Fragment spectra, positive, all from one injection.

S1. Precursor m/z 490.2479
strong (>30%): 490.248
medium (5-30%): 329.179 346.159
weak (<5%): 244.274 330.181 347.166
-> Likely Tobramycin, NCC1OC(OC2C(N)CC(N)C(OC3OC(CO)C(O)C(N)C3O)C2O)C(N)CC1O or a close isomer (C18H37N5O9, [M+Na]+). RT = 9.3 min.
Candidates for C18H37N5O9 [M+Na]+, with the chance of each: Tobramycin, NCC1OC(OC2C(N)CC(N)C(OC3OC(CO)C(O)C(N)C3O)C2O)C(N)CC1O, p=0.50; NCC1OC(OC2(O)CC(N)CC(N)C2OC2OC(CO)C(O)C(N)C2O)C(N)CC1O, p=0.13; NCC1OCC(N)(OC2C(N)CC(N)C(OC3OC(CO)C(O)C(N)C3O)C2O)CC1O, p=0.09; something else, p=0.28
Annotated peaks: m/z 490.248 precursor; m/z 346.159 C12H25N3NaO7+ loss of C6H12N2O2; m/z 329.179 C12H26N4NaO5+ loss of C6H11NO4; m/z 244.274 C14H34N3+

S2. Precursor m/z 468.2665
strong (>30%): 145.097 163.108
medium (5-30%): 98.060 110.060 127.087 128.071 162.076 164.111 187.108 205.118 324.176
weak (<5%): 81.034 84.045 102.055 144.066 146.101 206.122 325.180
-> Likely Tobramycin, NCC1OC(OC2C(N)CC(N)C(OC3OC(CO)C(O)C(N)C3O)C2O)C(N)CC1O (C18H37N5O9, [M+H]+). RT = 9.4 min.
Candidates for C18H37N5O9 [M+H]+, with the chance of each: Tobramycin, NCC1OC(OC2C(N)CC(N)C(OC3OC(CO)C(O)C(N)C3O)C2O)C(N)CC1O, p=0.89; something else, p=0.11
Annotated peaks: m/z 324.176 C12H26N3O7+ (*OC1C(N)CC(N)C(OC2OC(CO)C(O)C(N)C2O)C1O); m/z 205.118 C8H17N2O4+; m/z 187.108 C8H15N2O3+; m/z 163.108 C6H15N2O3+ (*OC1OC(CN)C(O)CC1N); m/z 162.076 C6H12NO4+ (*C1OC(CO)C(O)C(N)C1O); m/z 145.097 C6H13N2O2+ (*C1OC(CN)C(O)CC1N); m/z 128.071 C6H10NO2+; m/z 127.087 C6H11N2O+; m/z 110.060 C6H8NO+; m/z 98.060 C5H8NO+

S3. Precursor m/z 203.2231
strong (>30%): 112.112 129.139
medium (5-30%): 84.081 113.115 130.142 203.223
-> Likely Spermine, NCCCNCCCCNCCCN (C10H26N4, [M+H]+). RT = 9.5 min.
Candidates for C10H26N4 [M+H]+, with the chance of each: Spermine, NCCCNCCCCNCCCN, p=0.83; something else, p=0.17
Annotated peaks: m/z 203.223 precursor; m/z 129.139 C7H17N2+ (*CCCCNCCCN); m/z 84.081 C5H10N+ loss of C5H17N3

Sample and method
Organism: Homo sapiens
Instrument: Q Exactive
Aspergillus reads: absent
Extract: methanol, then water/methanol 4:1
Treatment: tobramycin
Method: HILIC positive DDA Q Exactive
Clinical group: cystic fibrosis
Material: sputum
Data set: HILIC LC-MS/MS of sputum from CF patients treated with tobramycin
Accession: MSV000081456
